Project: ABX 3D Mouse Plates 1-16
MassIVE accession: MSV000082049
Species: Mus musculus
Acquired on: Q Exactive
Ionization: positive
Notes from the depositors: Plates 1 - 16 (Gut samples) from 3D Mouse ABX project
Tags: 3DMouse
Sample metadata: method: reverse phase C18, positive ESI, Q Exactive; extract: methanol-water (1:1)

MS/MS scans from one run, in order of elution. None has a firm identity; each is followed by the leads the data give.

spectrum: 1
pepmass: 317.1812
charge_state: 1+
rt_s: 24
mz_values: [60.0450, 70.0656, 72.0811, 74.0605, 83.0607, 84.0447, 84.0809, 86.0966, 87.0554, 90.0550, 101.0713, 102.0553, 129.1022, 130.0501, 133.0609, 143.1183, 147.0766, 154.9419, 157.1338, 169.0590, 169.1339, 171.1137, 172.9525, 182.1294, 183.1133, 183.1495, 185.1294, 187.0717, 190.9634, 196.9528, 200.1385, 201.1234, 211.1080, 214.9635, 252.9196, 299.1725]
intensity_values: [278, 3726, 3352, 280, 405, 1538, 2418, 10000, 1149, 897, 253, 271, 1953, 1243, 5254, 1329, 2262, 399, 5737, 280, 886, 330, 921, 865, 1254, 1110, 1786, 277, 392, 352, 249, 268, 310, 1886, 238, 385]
label: [null, "C4H8N+", "C4H10N+", null, "C4H7N2+", "C4H6NO+", "C5H10N+", "C5H12N+", "C3H7N2O+", "C3H8NO2+", null, null, "C6H13N2O+", "C5H8NO3+", "C4H9N2O3+", "C7H15N2O+", "C5H11N2O3+", null, "C8H17N2O+", null, "C9H17N2O+", null, null, "C9H16N3O+", "C9H15N2O2+", "C10H19N2O+", "C9H17N2O2+", null, null, null, null, null, null, null, null, null]
Result: [M+H]+ of C13H24N4O5; a weak lead is Ile-Ala-Asn, CCC(C)C(N)C(=O)NC(C)C(=O)NC(CC(N)=O)C(=O)O or something close to it.
Chance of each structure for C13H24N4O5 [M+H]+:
Ile-Ala-Asn, CCC(C)C(N)C(=O)NC(C)C(=O)NC(CC(N)=O)C(=O)O (0.41)
not listed (0.59)

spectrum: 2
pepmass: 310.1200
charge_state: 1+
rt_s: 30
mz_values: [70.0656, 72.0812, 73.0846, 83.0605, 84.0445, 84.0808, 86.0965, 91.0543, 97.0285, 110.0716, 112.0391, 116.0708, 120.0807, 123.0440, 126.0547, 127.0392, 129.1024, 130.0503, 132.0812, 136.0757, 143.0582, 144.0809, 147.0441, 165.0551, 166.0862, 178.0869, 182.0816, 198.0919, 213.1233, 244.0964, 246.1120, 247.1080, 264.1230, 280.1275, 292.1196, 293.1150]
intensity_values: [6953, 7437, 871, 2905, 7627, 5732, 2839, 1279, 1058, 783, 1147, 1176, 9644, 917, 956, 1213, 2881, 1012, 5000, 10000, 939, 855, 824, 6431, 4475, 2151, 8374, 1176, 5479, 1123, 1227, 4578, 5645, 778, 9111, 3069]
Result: Low-mass fragments fit 144.0809 C10H10N+, 136.0757 C8H10NO+, 132.0812 C9H10N+, 130.0503 C5H8NO3+, 129.1024 C6H13N2O+, 127.0392 C6H7O3+, 126.0547 C6H8NO2+, 123.0440 C7H7O2+, 120.0807 C8H10N+, 116.0708 C5H10NO2+, 112.0391 C5H6NO2+, 110.0716 C5H8N3+, 97.0285 C5H5O2+, 91.0543 C7H7+, 86.0965 C5H12N+, 84.0808 C5H10N+, 84.0445 C4H6NO+, 83.0605 C4H7N2+, 72.0812 C4H10N+, 70.0656 C4H8N+. No formula scored well. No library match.

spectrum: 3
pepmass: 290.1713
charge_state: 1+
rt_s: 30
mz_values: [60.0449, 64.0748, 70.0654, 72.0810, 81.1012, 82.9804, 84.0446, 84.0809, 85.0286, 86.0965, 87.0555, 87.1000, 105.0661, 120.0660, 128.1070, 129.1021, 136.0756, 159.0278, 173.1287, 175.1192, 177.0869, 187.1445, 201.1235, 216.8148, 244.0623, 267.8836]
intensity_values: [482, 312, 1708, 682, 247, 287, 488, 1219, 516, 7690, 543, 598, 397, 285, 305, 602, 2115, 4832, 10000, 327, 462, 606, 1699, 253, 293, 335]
label: ["C2H6NO+", null, "C4H8N+", "C4H10N+", null, null, "C4H6NO+", "C5H10N+", "C4H5O2+", "C5H12N+", "C3H7N2O+", null, null, null, null, "C6H13N2O+", "C8H10NO+", "C4H5N3O4+•", "C8H17N2O2+", null, "C6H13N2O4+", "C9H19N2O2+", "C9H17N2O3+", null, null, null]
Result: Best ion formula, uncertain: C12H24N3O5+.
Chance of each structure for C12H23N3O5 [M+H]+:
Ile-Ser-Ala, CCC(C)C(N)C(=O)NC(CO)C(=O)NC(C)C(=O)O (0.15)
Ser-Leu-Ala, CC(C)CC(NC(=O)C(N)CO)C(=O)NC(C)C(=O)O (0.07)
Leu-Ser-Ala, CC(C)CC(N)C(=O)NC(CO)C(=O)NC(C)C(=O)O (0.04)
not listed (0.74)

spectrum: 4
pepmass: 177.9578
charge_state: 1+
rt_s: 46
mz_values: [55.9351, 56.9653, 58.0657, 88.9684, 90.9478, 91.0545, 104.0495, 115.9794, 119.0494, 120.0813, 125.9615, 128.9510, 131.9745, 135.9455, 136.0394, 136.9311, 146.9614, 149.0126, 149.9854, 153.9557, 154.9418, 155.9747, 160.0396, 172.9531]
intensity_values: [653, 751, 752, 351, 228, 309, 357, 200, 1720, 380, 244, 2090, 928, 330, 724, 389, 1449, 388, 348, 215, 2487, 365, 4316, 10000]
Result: Likely inorganic or metal-containing ion.

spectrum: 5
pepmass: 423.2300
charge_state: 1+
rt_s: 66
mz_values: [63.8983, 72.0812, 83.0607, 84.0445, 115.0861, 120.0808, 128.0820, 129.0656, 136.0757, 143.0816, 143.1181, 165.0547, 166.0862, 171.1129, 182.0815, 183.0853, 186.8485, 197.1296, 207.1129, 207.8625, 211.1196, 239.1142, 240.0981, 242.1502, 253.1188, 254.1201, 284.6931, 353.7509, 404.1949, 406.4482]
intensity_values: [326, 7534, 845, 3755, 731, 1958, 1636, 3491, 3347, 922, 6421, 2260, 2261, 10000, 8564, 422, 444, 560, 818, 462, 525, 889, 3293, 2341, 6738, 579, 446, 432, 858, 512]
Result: Low-mass fragments fit 171.1129 C8H15N2O2+, 143.1181 C7H15N2O+, 143.0816 C6H11N2O2+, 136.0757 C8H10NO+, 129.0656 C5H9N2O2+, 128.0820 C5H10N3O+, 120.0808 C8H10N+, 84.0445 C4H6NO+, 83.0607 C4H7N2+, 72.0812 C4H10N+. No formula scored well. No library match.

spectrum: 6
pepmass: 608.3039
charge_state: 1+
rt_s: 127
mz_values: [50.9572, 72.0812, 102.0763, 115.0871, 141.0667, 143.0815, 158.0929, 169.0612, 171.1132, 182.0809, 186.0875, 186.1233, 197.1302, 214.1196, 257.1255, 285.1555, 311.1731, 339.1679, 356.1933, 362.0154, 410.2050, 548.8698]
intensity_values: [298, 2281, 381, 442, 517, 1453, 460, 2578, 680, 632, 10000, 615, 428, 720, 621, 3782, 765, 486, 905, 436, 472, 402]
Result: Low-mass fragments fit 171.1132 C8H15N2O2+, 169.0612 C7H9N2O3+, 143.0815 C6H11N2O2+, 141.0667 C6H9N2O2+, 72.0812 C4H10N+. No formula scored well. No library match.

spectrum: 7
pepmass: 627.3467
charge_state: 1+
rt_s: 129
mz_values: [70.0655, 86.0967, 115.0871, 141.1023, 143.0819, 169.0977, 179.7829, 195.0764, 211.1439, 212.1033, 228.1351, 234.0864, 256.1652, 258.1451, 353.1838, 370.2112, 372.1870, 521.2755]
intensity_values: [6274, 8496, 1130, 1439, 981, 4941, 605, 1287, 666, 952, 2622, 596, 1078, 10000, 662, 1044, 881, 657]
label: ["C4H8N+", "C5H12N+", "C5H11N2O+", "C7H13N2O+", "C6H11N2O2+", "C8H13N2O2+", null, "C9H11N2O3+", "C11H19N2O2+", "C9H14N3O3+", "C10H18N3O3+", null, "C12H22N3O3+", "C11H20N3O4+", null, null, null, null]
Result: Best ion formula, uncertain: C27H47N8O9+. This ion alone may not settle the call.

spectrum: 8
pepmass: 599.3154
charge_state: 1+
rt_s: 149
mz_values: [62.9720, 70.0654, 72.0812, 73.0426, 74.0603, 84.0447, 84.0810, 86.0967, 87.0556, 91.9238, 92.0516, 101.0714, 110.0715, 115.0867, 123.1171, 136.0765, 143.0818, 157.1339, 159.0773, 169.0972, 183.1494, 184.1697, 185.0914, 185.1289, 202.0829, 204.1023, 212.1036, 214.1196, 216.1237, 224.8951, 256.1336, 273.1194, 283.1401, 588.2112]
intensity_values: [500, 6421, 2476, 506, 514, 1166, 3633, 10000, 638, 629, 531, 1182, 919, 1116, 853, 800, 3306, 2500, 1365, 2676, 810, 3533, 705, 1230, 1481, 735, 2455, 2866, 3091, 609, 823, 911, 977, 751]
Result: Low-mass fragments fit 169.0972 C8H13N2O2+, 157.1339 C8H17N2O+, 143.0818 C6H11N2O2+, 123.1171 C9H15+, 115.0867 C5H11N2O+, 110.0715 C5H8N3+, 101.0714 C4H9N2O+, 87.0556 C3H7N2O+, 86.0967 C5H12N+, 84.0810 C5H10N+, 84.0447 C4H6NO+, 74.0603 C3H8NO+, 72.0812 C4H10N+, 70.0654 C4H8N+. No formula scored well. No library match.

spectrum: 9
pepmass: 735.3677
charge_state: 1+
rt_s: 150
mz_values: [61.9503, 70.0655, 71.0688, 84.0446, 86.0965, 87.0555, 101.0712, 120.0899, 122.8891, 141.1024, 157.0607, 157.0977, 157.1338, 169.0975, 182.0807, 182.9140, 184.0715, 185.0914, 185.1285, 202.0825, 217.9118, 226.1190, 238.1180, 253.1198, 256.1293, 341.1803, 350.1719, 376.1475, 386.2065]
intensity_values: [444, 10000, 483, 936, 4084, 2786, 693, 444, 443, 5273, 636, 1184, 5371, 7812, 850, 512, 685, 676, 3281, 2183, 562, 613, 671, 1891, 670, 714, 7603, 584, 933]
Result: Low-mass fragments fit 169.0975 C8H13N2O2+, 157.1338 C8H17N2O+, 157.0977 C7H13N2O2+, 157.0607 C6H9N2O3+, 141.1024 C7H13N2O+, 101.0712 C4H9N2O+, 87.0555 C3H7N2O+, 86.0965 C5H12N+, 84.0446 C4H6NO+, 70.0655 C4H8N+. No formula scored well. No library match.

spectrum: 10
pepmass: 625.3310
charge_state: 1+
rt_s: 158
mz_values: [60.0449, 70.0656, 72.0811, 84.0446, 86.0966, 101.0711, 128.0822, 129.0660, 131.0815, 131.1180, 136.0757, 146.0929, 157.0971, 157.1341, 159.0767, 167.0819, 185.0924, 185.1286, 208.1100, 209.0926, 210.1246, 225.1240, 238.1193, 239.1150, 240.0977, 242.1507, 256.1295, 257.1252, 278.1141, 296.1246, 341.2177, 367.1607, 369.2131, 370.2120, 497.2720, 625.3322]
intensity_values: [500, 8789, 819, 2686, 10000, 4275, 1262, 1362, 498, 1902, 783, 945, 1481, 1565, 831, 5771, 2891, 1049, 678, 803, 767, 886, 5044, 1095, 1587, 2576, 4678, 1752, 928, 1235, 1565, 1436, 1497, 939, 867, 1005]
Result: Low-mass fragments fit 167.0819 C8H11N2O2+, 159.0767 C6H11N2O3+, 157.1341 C8H17N2O+, 157.0971 C7H13N2O2+, 146.0929 C5H12N3O2+, 136.0757 C8H10NO+, 131.1180 C6H15N2O+, 129.0660 C5H9N2O2+, 128.0822 C5H10N3O+, 101.0711 C4H9N2O+, 86.0966 C5H12N+, 84.0446 C4H6NO+, 72.0811 C4H10N+, 70.0656 C4H8N+, 60.0449 C2H6NO+. No formula scored well. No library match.

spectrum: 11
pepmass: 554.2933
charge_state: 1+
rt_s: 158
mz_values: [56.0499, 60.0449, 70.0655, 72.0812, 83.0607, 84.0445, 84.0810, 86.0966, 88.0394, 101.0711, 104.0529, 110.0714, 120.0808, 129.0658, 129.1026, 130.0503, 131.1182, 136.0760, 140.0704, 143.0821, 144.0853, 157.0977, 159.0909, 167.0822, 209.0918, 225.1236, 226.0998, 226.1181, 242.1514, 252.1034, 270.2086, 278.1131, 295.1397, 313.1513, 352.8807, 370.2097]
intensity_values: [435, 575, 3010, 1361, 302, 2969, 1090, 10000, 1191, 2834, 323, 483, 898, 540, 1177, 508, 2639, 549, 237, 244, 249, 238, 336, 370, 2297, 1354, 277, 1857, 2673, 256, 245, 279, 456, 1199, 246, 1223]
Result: Low-mass fragments fit 136.0760 C8H10NO+, 131.1182 C6H15N2O+, 130.0503 C5H8NO3+, 129.1026 C6H13N2O+, 129.0658 C5H9N2O2+, 120.0808 C8H10N+, 101.0711 C4H9N2O+, 88.0394 C3H6NO2+, 86.0966 C5H12N+, 84.0810 C5H10N+, 84.0445 C4H6NO+, 72.0812 C4H10N+, 70.0655 C4H8N+, 60.0449 C2H6NO+. No formula scored well. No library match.

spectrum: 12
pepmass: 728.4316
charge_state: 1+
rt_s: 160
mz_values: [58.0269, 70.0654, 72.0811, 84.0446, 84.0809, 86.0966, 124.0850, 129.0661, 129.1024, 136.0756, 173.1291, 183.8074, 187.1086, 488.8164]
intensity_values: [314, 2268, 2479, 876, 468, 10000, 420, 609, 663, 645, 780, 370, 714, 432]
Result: Low-mass fragments fit 173.1291 C8H17N2O2+, 136.0756 C8H10NO+, 129.1024 C6H13N2O+, 129.0661 C5H9N2O2+, 86.0966 C5H12N+, 84.0446 C4H6NO+, 72.0811 C4H10N+, 70.0654 C4H8N+. No formula scored well. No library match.

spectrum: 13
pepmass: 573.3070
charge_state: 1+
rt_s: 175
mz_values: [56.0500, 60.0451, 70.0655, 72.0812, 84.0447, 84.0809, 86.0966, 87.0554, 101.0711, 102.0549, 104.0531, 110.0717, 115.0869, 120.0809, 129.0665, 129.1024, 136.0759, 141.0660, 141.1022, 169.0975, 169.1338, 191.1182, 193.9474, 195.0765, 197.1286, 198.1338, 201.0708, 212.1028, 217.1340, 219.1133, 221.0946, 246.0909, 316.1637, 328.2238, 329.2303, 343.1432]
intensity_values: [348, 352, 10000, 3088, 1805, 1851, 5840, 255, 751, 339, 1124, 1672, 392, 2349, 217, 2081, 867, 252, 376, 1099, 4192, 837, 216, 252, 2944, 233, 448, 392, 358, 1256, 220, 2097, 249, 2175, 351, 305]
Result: Low-mass fragments fit 169.1338 C9H17N2O+, 169.0975 C8H13N2O2+, 136.0759 C8H10NO+, 129.1024 C6H13N2O+, 120.0809 C8H10N+, 110.0717 C5H8N3+, 101.0711 C4H9N2O+, 86.0966 C5H12N+, 84.0809 C5H10N+, 84.0447 C4H6NO+, 72.0812 C4H10N+, 70.0655 C4H8N+. Candidate ion formulas, none certain: C33H41N4O5+ (score 0.14, explains 96%). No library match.

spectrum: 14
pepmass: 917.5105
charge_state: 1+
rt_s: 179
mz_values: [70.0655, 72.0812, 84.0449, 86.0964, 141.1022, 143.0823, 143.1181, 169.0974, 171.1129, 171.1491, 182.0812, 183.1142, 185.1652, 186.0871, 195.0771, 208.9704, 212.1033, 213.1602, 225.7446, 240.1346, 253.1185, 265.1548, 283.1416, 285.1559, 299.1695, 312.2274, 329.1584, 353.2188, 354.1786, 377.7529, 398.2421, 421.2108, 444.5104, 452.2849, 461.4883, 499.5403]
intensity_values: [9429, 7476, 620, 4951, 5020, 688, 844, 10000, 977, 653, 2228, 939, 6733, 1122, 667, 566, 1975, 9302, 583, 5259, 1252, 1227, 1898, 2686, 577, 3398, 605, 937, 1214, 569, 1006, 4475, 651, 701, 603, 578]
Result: Low-mass fragments fit 171.1491 C9H19N2O+, 171.1129 C8H15N2O2+, 169.0974 C8H13N2O2+, 143.1181 C7H15N2O+, 143.0823 C6H11N2O2+, 141.1022 C7H13N2O+, 86.0964 C5H12N+, 84.0449 C4H6NO+, 72.0812 C4H10N+, 70.0655 C4H8N+. No formula scored well. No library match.

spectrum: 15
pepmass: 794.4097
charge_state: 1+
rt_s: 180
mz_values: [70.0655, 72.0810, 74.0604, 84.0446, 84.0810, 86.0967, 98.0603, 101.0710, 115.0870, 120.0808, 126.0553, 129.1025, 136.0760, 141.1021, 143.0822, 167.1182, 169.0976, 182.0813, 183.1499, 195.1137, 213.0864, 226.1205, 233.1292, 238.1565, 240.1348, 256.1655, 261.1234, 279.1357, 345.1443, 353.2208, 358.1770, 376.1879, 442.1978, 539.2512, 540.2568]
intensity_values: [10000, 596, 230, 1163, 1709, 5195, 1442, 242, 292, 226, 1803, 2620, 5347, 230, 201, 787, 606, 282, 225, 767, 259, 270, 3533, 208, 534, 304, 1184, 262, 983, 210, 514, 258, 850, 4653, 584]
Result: Low-mass fragments fit 169.0976 C8H13N2O2+, 167.1182 C9H15N2O+, 136.0760 C8H10NO+, 129.1025 C6H13N2O+, 126.0553 C6H8NO2+, 98.0603 C5H8NO+, 86.0967 C5H12N+, 84.0810 C5H10N+, 84.0446 C4H6NO+, 72.0810 C4H10N+, 70.0655 C4H8N+. No formula scored well. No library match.

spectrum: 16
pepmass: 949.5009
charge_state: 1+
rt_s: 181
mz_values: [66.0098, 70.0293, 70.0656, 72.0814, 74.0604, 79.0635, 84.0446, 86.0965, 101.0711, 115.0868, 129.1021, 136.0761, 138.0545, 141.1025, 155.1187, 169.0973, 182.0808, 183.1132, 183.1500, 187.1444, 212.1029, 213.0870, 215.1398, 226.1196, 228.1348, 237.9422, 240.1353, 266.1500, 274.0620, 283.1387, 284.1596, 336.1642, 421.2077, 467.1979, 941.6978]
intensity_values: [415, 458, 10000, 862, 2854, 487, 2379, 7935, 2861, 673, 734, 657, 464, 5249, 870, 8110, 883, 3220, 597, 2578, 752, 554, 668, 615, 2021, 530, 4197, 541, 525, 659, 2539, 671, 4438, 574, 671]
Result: Low-mass fragments fit 169.0973 C8H13N2O2+, 155.1187 C8H15N2O+, 141.1025 C7H13N2O+, 136.0761 C8H10NO+, 129.1021 C6H13N2O+, 115.0868 C5H11N2O+, 101.0711 C4H9N2O+, 86.0965 C5H12N+, 84.0446 C4H6NO+, 74.0604 C3H8NO+, 72.0814 C4H10N+, 70.0656 C4H8N+. No formula scored well. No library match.
